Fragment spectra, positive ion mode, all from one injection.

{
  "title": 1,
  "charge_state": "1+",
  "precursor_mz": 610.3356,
  "ions": [[610.340,120,"C28H53NO11P+ precursor"],[575.509,66],[425.325,999,"C25H45O5+"],[313.273,49,"C19H37O3+"],[184.073,178,"C5H15NO4P+"],[159.065,56,"C7H11O4+"],[109.101,75,"C8H13+"],[97.101,41,"C7H13+"],[95.085,100,"C7H11+"],[86.096,48,"C5H12N+"],[85.101,47,"C6H13+"],[85.028,305,"C4H5O2+"],[83.085,51,"C6H11+"],[81.070,64,"C6H9+"],[71.085,89,"C5H11+"],[69.070,43,"C5H9+"],[67.054,40],[57.070,110,"C4H9+"]]
}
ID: A weak lead: PS 22:1;O, C28H52NO11P, [M+H]+. Retention 5.9 min. CE 32.

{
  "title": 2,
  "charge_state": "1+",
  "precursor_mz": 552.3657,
  "ions": [[552.365,301,"C27H55NO8P+ precursor"],[411.310,110,"C24H43O5+"],[184.073,999,"C5H15NO4P+"],[124.999,96,"C2H6O4P+"],[109.101,20],[86.096,168,"C5H12N+"],[85.028,25],[60.081,42,"C3H10N+"]]
}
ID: Probably PC 19:0, C27H54NO8P, as [M+H]+. Retention 5.9 min. CE 32.

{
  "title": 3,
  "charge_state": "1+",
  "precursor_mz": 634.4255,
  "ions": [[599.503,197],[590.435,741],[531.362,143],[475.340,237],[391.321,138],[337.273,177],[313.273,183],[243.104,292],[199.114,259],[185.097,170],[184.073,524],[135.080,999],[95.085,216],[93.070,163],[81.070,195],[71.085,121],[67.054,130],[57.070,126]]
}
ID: Precursor loses CO2 to 590.435. Low-mass fragments fit 95.085 C7H11+, 93.070 C7H9+, 81.070 C6H9+, 71.085 C5H11+, 67.054 C5H7+, 57.070 C4H9+. No formula scored well. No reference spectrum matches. Retention 6.0 min. CE 32.

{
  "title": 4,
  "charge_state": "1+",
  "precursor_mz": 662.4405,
  "ions": [[662.439,371,"C34H65NO9P+ precursor"],[341.305,44,"C21H41O3+"],[184.073,999,"C5H15NO4P+"],[125.000,100,"C2H6O4P+"],[86.096,187,"C5H12N+"],[60.081,43,"C3H10N+"]]
}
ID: Probably PS O-28:2, C34H64NO9P, as [M+H]+. Retention 6.0 min. CE 32.

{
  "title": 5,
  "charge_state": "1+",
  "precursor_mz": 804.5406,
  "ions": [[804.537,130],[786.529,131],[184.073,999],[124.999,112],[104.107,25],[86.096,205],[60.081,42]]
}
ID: Precursor loses H2O to 786.529. Low-mass fragments fit 86.096 C5H12N+. No formula scored well. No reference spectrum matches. Retention 5.9 min. CE 32.

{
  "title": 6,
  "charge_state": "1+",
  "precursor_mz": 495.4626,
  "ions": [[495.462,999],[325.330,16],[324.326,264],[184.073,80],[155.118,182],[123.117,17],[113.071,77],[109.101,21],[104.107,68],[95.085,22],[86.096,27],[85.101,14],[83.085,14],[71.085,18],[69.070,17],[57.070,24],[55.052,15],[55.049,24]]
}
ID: Low-mass fragments fit 113.071 C5H9N2O+, 109.101 C8H13+, 104.107 C5H14NO+, 95.085 C7H11+, 86.096 C5H12N+, 85.101 C6H13+, 83.085 C6H11+, 71.085 C5H11+, 69.070 C5H9+, 57.070 C4H9+. Often a marker: 104.107 (choline); isomers are possible. No formula scored well. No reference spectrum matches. Retention 6.0 min. CE 32.

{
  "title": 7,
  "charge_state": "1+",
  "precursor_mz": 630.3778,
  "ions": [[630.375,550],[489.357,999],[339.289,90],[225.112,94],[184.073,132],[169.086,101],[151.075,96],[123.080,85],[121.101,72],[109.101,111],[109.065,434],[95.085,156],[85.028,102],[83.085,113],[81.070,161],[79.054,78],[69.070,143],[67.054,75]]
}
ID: Precursor loses C2H8NO4P to 489.357. Low-mass fragments fit 109.101 C8H13+, 95.085 C7H11+, 85.028 C4H5O2+, 83.085 C6H11+, 81.070 C6H9+, 79.054 C6H7+, 69.070 C5H9+, 67.054 C5H7+. No formula scored well. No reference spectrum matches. Retention 6.0 min. CE 32.

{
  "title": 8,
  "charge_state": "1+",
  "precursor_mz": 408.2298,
  "ions": [[391.205,55,"C22H32O4P+"],[320.294,64],[251.046,999,"C12H12O4P+"],[213.228,45],[149.132,98,"C11H17+"],[137.132,57,"C10H17+"],[136.042,292],[135.117,69,"C10H15+"],[123.116,88],[121.101,116],[109.101,131,"C8H13+"],[107.085,75,"C8H11+"],[95.085,175,"C7H11+"],[93.070,65,"C7H9+"],[81.070,304,"C6H9+"],[71.085,50,"C5H11+"],[69.070,104,"C5H9+"],[57.070,59,"C4H9+"]]
}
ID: Likely formula C22H31O4P ([M+NH4]+, ion C22H35NO4P+). Retention 6.0 min. CE 32.
Ranked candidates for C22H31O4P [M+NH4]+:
  Isodecyl diphenyl phosphate, CC(C)CCCCCCCOP(=O)(Oc1ccccc1)Oc1ccccc1 (10%)
  other (90%)

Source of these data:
Source: Mus musculus
Acquired on: Thermo Q Exactive HF hybrid Orbitrap
Sample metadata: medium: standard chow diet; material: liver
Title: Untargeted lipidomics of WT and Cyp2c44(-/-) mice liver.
